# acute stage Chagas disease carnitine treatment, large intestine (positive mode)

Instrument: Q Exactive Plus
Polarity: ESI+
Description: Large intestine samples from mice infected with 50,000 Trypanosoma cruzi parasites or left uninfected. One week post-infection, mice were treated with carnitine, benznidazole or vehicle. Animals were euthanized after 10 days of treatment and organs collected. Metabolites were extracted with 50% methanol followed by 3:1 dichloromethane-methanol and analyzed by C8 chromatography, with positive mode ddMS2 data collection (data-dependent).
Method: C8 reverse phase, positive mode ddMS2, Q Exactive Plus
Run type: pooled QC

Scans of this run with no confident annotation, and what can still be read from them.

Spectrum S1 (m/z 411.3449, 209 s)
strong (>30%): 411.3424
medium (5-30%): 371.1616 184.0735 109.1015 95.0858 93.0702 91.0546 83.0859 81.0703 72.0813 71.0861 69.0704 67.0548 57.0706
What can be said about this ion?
Small ions: 109.1015 C8H13+, 95.0858 C7H11+, 93.0702 C7H9+, 91.0546 C7H7+, 83.0859 C6H11+, 81.0703 C6H9+, 72.0813 C4H10N+, 71.0861 C5H11+, 69.0704 C5H9+, 67.0548 C5H7+, 57.0706 C4H9+. Often a marker: 91.0546 (benzyl or tropylium); isomers are possible.

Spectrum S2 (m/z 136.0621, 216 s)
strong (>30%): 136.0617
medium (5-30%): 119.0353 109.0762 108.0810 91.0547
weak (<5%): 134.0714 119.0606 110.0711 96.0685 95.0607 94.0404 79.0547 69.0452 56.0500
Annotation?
Tentative composition C5H6N5+.

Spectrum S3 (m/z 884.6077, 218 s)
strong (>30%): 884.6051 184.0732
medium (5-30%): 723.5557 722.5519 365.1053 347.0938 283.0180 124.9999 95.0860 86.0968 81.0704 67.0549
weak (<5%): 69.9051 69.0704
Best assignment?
Small ions: 95.0860 C7H11+, 86.0968 C5H12N+, 81.0704 C6H9+, 69.0704 C5H9+, 67.0549 C5H7+.

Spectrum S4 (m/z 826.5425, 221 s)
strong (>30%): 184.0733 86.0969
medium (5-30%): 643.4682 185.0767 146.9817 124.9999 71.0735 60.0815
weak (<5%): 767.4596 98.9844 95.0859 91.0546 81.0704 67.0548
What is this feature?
Small ions: 86.0969 C5H12N+, 60.0815 C3H10N+.

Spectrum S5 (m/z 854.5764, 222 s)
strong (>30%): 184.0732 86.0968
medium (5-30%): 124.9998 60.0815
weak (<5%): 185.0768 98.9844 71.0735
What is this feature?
Small ions: 86.0968 C5H12N+, 60.0815 C3H10N+.

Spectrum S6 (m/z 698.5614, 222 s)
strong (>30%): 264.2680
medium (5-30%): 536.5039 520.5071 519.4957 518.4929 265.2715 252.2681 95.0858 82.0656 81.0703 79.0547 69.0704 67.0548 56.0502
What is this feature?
Probably HexCer 34:2;O2, C40H75NO8, as [M+H]+. Estimated probability 0.74.
Peak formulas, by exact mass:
  m/z 536.5039 C34H66NO3+
  m/z 518.4929 C34H64NO2+
  m/z 264.2680 C18H34N+
  m/z 252.2681 C17H34N+
  m/z 95.0858 C7H11+
  m/z 82.0656 C5H8N+
  m/z 81.0703 C6H9+
  m/z 79.0547 C6H7+
  m/z 69.0704 C5H9+
  m/z 67.0548 C5H7+
  m/z 56.0502 C3H6N+

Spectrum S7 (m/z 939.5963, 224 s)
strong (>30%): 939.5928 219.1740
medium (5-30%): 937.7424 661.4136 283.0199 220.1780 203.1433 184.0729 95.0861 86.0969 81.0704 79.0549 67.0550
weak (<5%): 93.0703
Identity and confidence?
Small ions: 95.0861 C7H11+, 86.0969 C5H12N+, 81.0704 C6H9+, 79.0549 C6H7+, 67.0550 C5H7+.

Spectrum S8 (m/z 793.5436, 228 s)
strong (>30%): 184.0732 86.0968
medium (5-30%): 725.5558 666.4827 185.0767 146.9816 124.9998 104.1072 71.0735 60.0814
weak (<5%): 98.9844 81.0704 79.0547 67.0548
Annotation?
Small ions: 104.1072 C5H14NO+, 86.0968 C5H12N+, 60.0814 C3H10N+. Often a marker: 104.1072 (choline); isomers are possible.

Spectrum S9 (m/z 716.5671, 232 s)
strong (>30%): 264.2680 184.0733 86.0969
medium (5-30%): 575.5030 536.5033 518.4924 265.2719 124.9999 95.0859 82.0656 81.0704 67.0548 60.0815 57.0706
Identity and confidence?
Small ions: 95.0859 C7H11+, 86.0969 C5H12N+, 82.0656 C5H8N+, 81.0704 C6H9+, 67.0548 C5H7+, 60.0815 C3H10N+, 57.0706 C4H9+.

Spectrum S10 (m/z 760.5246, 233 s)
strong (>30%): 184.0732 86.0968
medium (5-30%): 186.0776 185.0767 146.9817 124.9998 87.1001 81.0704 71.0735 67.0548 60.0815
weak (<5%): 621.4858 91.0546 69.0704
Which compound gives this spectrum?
Tentative composition C42H76NNaO7P+. Another ion of the same compound would help confirm this. Estimated probability 0.70.
Peak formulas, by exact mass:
  m/z 146.9817 C2H5NaO4P+
  m/z 91.0546 C7H7+
  m/z 86.0968 C5H12N+
  m/z 81.0704 C6H9+
  m/z 69.0704 C5H9+
  m/z 67.0548 C5H7+
  m/z 60.0815 C3H10N+

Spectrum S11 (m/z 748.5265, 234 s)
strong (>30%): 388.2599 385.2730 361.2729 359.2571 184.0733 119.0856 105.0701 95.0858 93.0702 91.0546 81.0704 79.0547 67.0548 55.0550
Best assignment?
Tentative composition C43H75NO7P+. Class: Glycerophospholipids. Estimated probability 0.80.
Peak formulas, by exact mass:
  m/z 388.2599 C20H39NO4P+
  m/z 361.2729 C23H37O3+
  m/z 359.2571 C23H35O3+
  m/z 184.0733 C5H15NO4P+
  m/z 119.0856 C9H11+
  m/z 105.0701 C8H9+
  m/z 95.0858 C7H11+
  m/z 93.0702 C7H9+
  m/z 91.0546 C7H7+
  m/z 81.0704 C6H9+
  m/z 79.0547 C6H7+
  m/z 67.0548 C5H7+
  m/z 55.0550 C4H7+

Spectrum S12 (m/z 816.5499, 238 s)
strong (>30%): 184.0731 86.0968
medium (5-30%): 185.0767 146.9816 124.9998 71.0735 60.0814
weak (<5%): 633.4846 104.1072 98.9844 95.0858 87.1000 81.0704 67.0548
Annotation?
Small ions: 86.0968 C5H12N+, 60.0814 C3H10N+.

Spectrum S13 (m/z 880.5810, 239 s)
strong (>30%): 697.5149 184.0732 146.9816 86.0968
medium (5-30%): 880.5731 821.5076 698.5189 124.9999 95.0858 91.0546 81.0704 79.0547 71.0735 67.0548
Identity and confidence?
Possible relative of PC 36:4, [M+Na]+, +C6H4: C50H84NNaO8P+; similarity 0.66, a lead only. Losses from the precursor: C3H9N to 821.5076. Small ions: 95.0858 C7H11+, 91.0546 C7H7+, 86.0968 C5H12N+, 81.0704 C6H9+, 79.0547 C6H7+, 67.0548 C5H7+. Often a marker: 91.0546 (benzyl or tropylium); isomers are possible.

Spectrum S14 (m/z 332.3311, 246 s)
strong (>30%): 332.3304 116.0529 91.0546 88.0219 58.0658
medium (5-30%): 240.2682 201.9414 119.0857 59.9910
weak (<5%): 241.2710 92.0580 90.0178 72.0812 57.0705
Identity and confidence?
[M]+ of C23H42N; probably Benzyl-dimethyl-tetradecylammonium, CCCCCCCCCCCCCC[N+](C)(C)Cc1ccccc1 or a near isomer. Estimated probability 0.79.
Peak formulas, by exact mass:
  m/z 332.3304 precursor
  m/z 240.2682 C16H34N+
  m/z 119.0857 C9H11+
  m/z 91.0546 C7H7+
  m/z 58.0658 C3H8N+
Candidates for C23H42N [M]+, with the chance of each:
  0.79 Benzyl-dimethyl-tetradecylammonium, CCCCCCCCCCCCCC[N+](C)(C)Cc1ccccc1
  0.21 something else

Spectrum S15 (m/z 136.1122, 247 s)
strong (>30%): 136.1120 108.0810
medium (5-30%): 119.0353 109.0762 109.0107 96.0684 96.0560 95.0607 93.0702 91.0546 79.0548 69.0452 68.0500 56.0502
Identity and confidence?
Tentative composition C9H14N+.

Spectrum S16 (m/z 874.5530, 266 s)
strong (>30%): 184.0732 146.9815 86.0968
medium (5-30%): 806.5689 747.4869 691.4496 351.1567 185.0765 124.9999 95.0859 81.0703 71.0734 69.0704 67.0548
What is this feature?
Small ions: 95.0859 C7H11+, 86.0968 C5H12N+, 81.0703 C6H9+, 69.0704 C5H9+, 67.0548 C5H7+.

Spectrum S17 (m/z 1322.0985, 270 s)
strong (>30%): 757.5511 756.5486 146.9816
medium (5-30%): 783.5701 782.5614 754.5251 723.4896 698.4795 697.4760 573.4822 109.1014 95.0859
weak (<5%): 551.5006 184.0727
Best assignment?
Small ions: 109.1014 C8H13+, 95.0859 C7H11+.

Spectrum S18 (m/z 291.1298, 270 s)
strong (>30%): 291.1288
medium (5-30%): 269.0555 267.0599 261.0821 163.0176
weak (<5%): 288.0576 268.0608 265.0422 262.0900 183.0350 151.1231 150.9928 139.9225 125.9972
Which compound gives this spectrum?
Composition C20H20P+; not identified further.

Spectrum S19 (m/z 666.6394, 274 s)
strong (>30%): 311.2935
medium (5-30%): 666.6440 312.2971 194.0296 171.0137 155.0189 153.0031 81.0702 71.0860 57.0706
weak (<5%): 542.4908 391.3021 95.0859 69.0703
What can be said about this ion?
Tentatively dimethylbis[2-(octadecanoyloxy)ethyl]azanium, CCCCCCCCCCCCCCCCCC(=O)OCC[N+](C)(C)CCOC(=O)CCCCCCCCCCCCCCCCC or a related isomer (C42H84NO4, [M]+). Estimated probability 0.55.
Peak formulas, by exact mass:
  m/z 666.6440 precursor
  m/z 311.2935 C20H39O2+
  m/z 95.0859 C7H11+
  m/z 81.0702 C6H9+
  m/z 71.0860 C5H11+
  m/z 69.0703 C5H9+
  m/z 57.0706 C4H9+
Candidates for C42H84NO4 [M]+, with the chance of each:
  0.55 dimethylbis[2-(octadecanoyloxy)ethyl]azanium, CCCCCCCCCCCCCCCCCC(=O)OCC[N+](C)(C)CCOC(=O)CCCCCCCCCCCCCCCCC
  0.45 something else

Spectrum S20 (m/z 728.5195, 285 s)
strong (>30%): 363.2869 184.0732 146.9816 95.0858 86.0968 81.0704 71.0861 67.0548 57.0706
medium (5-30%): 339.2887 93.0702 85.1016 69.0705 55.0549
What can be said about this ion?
Likely formula C38H76NO8P ([M+Na]+, ion C38H76NNaO8P+). Estimated probability 0.80.
Peak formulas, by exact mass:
  m/z 363.2869 C21H40NaO3+
  m/z 146.9816 C2H5NaO4P+
  m/z 95.0858 C7H11+
  m/z 93.0702 C7H9+
  m/z 86.0968 C5H12N+
  m/z 85.1016 C6H13+
  m/z 81.0704 C6H9+
  m/z 71.0861 C5H11+
  m/z 69.0705 C5H9+
  m/z 67.0548 C5H7+
  m/z 57.0706 C4H9+
  m/z 55.0549 C4H7+

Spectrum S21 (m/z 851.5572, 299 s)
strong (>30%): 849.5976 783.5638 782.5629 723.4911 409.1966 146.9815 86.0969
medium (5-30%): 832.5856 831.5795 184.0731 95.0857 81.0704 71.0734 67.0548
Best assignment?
Small ions: 95.0857 C7H11+, 86.0969 C5H12N+, 81.0704 C6H9+, 67.0548 C5H7+.

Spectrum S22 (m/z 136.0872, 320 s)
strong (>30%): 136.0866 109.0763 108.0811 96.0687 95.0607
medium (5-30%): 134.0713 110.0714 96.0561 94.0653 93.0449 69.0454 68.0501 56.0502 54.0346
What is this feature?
Composition C7H10N3+; not identified further. Estimated probability 1.00.
Peak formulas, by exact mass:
  m/z 136.0866 precursor
  m/z 110.0714 C5H8N3+
  m/z 109.0763 C6H9N2+
  m/z 96.0561 C4H6N3+
  m/z 95.0607 C5H7N2+
  m/z 94.0653 C6H8N+
  m/z 93.0449 C5H5N2+
  m/z 69.0454 C3H5N2+
  m/z 68.0501 C4H6N+
  m/z 56.0502 C3H6N+
  m/z 54.0346 C3H4N+

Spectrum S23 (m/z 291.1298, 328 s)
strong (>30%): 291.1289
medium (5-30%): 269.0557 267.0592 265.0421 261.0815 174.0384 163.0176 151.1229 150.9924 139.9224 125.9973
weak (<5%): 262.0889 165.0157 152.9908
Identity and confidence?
Composition C20H20P+; not identified further.

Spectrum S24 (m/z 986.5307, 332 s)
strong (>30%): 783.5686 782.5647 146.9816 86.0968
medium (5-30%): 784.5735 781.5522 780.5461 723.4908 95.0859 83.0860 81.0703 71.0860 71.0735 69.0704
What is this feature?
Small ions: 95.0859 C7H11+, 86.0968 C5H12N+, 83.0860 C6H11+, 81.0703 C6H9+, 71.0860 C5H11+, 69.0704 C5H9+.

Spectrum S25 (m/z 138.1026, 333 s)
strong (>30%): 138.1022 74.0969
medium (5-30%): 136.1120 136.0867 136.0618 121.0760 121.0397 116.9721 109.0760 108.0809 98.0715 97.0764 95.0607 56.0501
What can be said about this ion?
Composition C7H12N3+; not identified further.

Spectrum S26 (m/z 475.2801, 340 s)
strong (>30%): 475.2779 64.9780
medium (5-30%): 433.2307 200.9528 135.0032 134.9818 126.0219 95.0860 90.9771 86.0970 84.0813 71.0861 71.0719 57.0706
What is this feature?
Small ions: 95.0860 C7H11+, 86.0970 C5H12N+, 84.0813 C5H10N+, 71.0861 C5H11+, 57.0706 C4H9+. Often a marker: 86.0970 (leucine or isoleucine immonium), 84.0813 (lysine or pipecolate immonium); isomers are possible.

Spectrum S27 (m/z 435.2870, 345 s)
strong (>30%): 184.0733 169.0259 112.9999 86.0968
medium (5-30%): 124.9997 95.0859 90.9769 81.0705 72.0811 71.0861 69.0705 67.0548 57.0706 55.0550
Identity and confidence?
Small ions: 95.0859 C7H11+, 86.0968 C5H12N+, 81.0705 C6H9+, 72.0811 C4H10N+, 71.0861 C5H11+, 69.0705 C5H9+, 67.0548 C5H7+, 57.0706 C4H9+, 55.0550 C4H7+.

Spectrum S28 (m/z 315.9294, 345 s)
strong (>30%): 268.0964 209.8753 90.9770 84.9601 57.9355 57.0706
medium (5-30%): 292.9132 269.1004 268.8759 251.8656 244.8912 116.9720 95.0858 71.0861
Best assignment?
Reads as inorganic or metal-containing ion. Estimated probability 0.65.

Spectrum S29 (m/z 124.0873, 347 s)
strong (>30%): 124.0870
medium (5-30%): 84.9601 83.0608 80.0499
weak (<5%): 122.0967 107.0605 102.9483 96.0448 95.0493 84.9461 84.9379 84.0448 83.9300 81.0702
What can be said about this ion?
Composition C6H10N3+; not identified further.
